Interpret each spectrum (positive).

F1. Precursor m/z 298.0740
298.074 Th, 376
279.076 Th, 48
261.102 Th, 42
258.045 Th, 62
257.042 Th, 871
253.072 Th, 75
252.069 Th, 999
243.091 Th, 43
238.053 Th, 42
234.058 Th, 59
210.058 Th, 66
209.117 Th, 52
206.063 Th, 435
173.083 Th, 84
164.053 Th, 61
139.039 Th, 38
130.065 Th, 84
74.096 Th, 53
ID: Neutral losses: CH2O2 to 252.069. Best ion formula, uncertain: C13H16NO5S+. (p = 0.57). tR 221 s.

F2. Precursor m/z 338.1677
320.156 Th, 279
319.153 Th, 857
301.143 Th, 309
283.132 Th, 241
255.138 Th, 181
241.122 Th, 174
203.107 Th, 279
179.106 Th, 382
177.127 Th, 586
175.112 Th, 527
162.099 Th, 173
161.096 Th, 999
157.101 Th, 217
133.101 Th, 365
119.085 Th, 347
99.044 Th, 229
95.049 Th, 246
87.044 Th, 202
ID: Ion formula C18H25O6+; adduct and structure open. The selected precursor is its M+1 isotope peak. (p = 0.93). tR 222 s.

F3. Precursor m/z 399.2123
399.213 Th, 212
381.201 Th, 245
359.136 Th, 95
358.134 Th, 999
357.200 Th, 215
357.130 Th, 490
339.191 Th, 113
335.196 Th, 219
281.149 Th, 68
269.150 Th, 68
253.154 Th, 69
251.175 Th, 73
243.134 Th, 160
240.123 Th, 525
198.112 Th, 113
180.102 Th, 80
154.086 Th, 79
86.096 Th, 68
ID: Neutral losses: H2O to 381.201, C2H4O2 to 339.191, CH2O2 + H2O to 335.196. Best ion formula, uncertain: C19H31N2O7+. This scan alone may not settle the call. tR 225 s.

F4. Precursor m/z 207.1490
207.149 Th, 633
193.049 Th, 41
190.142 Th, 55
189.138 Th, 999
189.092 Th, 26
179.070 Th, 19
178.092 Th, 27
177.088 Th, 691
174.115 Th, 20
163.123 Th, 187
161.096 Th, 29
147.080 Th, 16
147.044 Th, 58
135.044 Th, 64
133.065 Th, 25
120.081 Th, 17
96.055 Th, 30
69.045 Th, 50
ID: Neutral losses: H2O to 189.138. Best ion formula, uncertain: C12H19N2O+. (p = 0.84). tR 228 s.

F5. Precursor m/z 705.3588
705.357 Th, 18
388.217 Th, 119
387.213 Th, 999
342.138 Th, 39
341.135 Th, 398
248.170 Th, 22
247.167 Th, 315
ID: Formula candidates: C39H54NaO10+ (score 0.33, explains 95%). tR 233 s.

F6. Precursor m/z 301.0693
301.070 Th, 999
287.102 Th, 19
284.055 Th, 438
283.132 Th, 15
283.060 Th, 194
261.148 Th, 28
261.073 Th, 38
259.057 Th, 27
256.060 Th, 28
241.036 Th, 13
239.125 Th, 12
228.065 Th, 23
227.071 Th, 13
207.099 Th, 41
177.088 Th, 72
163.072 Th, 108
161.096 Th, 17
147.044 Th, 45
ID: Likely metal adduct ion. (p = 0.51). tR 237 s.

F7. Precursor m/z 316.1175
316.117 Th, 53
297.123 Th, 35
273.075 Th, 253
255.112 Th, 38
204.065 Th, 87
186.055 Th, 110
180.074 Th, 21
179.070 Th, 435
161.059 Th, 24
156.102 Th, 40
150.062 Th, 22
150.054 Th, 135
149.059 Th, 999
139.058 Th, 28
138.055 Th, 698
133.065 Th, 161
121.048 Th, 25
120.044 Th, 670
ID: Ion C17H18NO5+, likely [M+H]+ of C17H17NO5; structure open. (p = 0.73). tR 252 s.

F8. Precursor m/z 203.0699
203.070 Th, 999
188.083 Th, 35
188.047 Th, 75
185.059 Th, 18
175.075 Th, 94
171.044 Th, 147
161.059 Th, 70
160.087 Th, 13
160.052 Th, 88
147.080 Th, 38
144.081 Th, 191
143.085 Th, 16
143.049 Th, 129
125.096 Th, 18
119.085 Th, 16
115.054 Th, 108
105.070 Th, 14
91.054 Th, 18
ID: Neutral losses: CO to 175.075, CH4O to 171.044, C2H2O to 161.059, C2H4O2 to 143.049. Ion formula C12H11O3+; adduct and structure open. (p = 1.00). tR 262 s.
Structure candidates for C12H12O4 [M+H-H2O]+, most likely first: 0.09 Feruperic acid, COc1cc(C=CC=CC(=O)O)ccc1O; 0.05 Niveoglaucin A, COc1c(O)cccc1C=CC=CC(=O)O; 0.86 other

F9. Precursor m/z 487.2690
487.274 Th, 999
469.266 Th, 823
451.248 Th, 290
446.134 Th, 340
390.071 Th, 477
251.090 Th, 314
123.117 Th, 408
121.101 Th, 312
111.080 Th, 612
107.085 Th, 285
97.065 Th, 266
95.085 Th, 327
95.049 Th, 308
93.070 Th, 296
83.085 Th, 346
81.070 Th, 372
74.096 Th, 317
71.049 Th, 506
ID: Neutral losses: 2 H2O to 451.248. Small ions: 123.117 C9H15+, 111.080 C7H11O+, 83.085 C6H11+, 81.070 C6H9+, 71.049 C4H7O+. tR 269 s.

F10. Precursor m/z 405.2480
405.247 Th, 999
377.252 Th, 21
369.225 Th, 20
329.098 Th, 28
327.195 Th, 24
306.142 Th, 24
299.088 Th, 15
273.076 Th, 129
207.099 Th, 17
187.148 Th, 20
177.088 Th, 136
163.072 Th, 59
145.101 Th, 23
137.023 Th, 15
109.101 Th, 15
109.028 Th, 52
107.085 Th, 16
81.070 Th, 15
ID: Best ion formula, uncertain: C19H34N4NaO4+. This ion alone may not settle the call. (p = 0.65). tR 269 s.

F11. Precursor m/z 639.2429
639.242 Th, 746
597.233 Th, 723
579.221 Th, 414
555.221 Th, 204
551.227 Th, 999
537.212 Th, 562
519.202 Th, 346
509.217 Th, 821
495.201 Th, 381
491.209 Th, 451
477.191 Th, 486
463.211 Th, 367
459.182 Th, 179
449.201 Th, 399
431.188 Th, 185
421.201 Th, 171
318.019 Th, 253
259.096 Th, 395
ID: Neutral losses: C2H2O to 597.233, C2H4O2 to 579.221, C6H10O5 to 477.191, C6H8O6 to 463.211. [M+H]+ of C34H38O12; a weak lead is CC(=O)OC1(C)C(=O)C2=COC3(C=C2C(=C2C(=O)C(C)(OC(C)=O)C(=O)C4=COC5(CCCC(C)O5)CC42)C1=O)CCCC(C)O3 or something close to it. (p = 0.65). tR 269 s.
Structure candidates for C34H38O12 [M+H]+, most likely first: 0.36 CC(=O)OC1(C)C(=O)C2=COC3(C=C2C(=C2C(=O)C(C)(OC(C)=O)C(=O)C4=COC5(CCCC(C)O5)CC42)C1=O)CCCC(C)O3; 0.05 Cochliodone H, CC(=O)OC1(C)C(=O)C2=COC(CCCC(C)O)=CC2=C(C2=C3CC4(CCCC(C)O4)OC=C3C(=O)C(C)(OC(C)=O)C2=O)C1=O; 0.03 Cochliodone E, CC(=O)OC1(C)C(=O)C2=COC(CCCC(C)O)=CC2=C(C2=C3C=C(CCCC(C)O)OC=C3C(=O)C(C)(OC(C)=O)C2=O)C1=O; 0.56 other

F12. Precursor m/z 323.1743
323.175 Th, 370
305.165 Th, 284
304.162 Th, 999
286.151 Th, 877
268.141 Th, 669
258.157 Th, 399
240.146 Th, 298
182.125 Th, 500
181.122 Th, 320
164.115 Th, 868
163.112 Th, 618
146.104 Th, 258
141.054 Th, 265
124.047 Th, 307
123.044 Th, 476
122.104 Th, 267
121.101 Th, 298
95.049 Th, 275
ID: Small ions: 163.112 C11H15O+, 123.044 C7H7O2+, 121.101 C9H13+, 95.049 C6H7O+. tR 272 s.

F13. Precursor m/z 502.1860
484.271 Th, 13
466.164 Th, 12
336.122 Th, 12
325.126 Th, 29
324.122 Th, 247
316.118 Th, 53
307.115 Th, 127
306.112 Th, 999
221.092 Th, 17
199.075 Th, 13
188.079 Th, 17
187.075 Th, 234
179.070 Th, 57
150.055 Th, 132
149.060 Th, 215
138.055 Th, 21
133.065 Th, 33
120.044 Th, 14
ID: Best ion formula, uncertain: C29H28NO7+. (p = 0.65). tR 282 s.

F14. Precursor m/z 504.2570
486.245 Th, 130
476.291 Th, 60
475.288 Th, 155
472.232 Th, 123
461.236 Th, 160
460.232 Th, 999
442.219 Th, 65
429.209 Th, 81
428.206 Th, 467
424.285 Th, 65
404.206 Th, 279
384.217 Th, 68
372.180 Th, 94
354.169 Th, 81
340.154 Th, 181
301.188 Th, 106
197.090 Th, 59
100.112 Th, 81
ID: Neutral losses: H2O to 486.245, CH4O to 472.232. Small ions: 100.112 C6H14N+. tR 287 s.

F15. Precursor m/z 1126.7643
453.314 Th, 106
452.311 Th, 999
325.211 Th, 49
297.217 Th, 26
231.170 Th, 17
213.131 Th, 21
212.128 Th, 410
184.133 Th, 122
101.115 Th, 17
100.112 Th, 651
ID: Best ion formula, uncertain: C56H104N9O14+. This ion alone may not settle the call. (p = 0.86). tR 290 s.

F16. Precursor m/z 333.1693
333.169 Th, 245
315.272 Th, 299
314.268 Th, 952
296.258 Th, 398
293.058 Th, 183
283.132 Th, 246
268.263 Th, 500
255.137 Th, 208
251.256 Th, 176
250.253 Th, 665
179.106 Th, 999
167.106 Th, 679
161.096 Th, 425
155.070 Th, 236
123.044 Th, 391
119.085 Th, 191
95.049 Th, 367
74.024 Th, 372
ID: Best ion formula, uncertain: C19H25O5+. This scan alone may not settle the call. (p = 0.86). tR 291 s.

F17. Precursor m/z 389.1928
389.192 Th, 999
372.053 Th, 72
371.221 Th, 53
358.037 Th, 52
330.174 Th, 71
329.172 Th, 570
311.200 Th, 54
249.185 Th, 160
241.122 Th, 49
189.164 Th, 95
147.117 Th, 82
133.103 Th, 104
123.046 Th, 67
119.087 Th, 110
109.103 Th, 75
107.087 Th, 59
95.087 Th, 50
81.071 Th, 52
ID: Neutral losses: C2H4O2 to 329.172. Ion C20H30NaO6+, likely [M+Na]+ of C20H30O6; structure open. This scan alone may not settle the call. (p = 0.92). tR 305 s.

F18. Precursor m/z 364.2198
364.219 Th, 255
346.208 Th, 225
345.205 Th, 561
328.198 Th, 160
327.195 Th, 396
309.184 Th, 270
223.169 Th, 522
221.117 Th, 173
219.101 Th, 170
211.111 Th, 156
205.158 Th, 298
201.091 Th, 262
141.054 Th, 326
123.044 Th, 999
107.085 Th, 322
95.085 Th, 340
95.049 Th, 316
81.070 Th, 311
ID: Best ion formula, uncertain: C21H31O5+. The selected precursor is its M+1 isotope peak. (p = 0.70). tR 321 s.

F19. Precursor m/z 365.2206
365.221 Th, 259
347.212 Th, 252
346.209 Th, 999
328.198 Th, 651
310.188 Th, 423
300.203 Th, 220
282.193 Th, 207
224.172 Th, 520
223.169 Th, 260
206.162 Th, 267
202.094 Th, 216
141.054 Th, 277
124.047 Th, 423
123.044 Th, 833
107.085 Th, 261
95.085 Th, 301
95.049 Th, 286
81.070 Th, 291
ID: Small ions: 141.054 C7H9O3+, 123.044 C7H7O2+, 95.085 C7H11+, 95.049 C6H7O+, 81.070 C6H9+. tR 324 s.

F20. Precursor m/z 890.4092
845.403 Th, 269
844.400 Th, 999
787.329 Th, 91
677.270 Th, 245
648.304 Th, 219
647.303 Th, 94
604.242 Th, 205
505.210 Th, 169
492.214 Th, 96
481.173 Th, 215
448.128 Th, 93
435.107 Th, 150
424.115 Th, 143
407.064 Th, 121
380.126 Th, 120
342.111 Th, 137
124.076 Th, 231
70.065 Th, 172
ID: Small ions: 124.076 C7H10NO+, 70.065 C4H8N+. Possible markers: 70.065 (proline immonium). tR 330 s.

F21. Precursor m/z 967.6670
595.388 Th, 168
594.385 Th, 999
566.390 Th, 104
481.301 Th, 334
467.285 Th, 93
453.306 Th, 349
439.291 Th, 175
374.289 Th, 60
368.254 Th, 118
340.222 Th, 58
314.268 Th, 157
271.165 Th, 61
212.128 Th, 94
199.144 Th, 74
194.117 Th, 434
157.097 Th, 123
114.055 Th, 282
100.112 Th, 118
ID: Small ions: 157.097 C7H13N2O2+, 114.055 C5H8NO2+, 100.112 C6H14N+. tR 334 s.

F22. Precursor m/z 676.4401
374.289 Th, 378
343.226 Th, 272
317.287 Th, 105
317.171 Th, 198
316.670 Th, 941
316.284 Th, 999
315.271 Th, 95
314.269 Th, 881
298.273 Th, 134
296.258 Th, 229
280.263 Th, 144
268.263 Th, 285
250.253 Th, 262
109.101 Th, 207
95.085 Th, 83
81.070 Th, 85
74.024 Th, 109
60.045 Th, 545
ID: Small ions: 109.101 C8H13+, 95.085 C7H11+, 81.070 C6H9+, 74.024 C2H4NO2+, 60.045 C2H6NO+. tR 336 s.

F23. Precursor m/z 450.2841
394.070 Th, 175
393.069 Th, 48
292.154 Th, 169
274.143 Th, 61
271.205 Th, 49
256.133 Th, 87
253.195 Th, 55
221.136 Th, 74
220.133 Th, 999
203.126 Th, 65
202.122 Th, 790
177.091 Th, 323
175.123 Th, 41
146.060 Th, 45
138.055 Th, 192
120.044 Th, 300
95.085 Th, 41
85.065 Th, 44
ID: Best ion formula, uncertain: C25H40NO6+. (p = 0.58). tR 359 s.

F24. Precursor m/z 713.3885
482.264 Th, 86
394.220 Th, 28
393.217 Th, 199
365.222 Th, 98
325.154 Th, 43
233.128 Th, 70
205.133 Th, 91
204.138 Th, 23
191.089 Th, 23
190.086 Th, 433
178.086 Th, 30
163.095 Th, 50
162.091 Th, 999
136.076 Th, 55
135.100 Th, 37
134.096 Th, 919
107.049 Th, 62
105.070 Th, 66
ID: Best ion formula, uncertain: C41H53N4O7+. (p = 0.56). tR 360 s.

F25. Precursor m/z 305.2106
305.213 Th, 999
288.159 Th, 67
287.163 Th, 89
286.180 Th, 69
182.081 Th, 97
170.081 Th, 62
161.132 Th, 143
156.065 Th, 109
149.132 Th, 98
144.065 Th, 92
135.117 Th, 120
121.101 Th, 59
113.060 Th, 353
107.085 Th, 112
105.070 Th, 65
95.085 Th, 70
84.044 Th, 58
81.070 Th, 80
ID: Small ions: 161.132 C12H17+, 149.132 C11H17+, 135.117 C10H15+, 113.060 C6H9O2+, 107.085 C8H11+. tR 436 s.

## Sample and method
Acquired on: Q Exactive
Study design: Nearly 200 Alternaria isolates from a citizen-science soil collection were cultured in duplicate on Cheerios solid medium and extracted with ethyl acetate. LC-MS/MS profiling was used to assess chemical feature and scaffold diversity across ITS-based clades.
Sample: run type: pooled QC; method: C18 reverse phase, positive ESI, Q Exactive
Title: Chemical and Genetic Fungal Diversity
Keywords: LCMS, ALTERNARIA
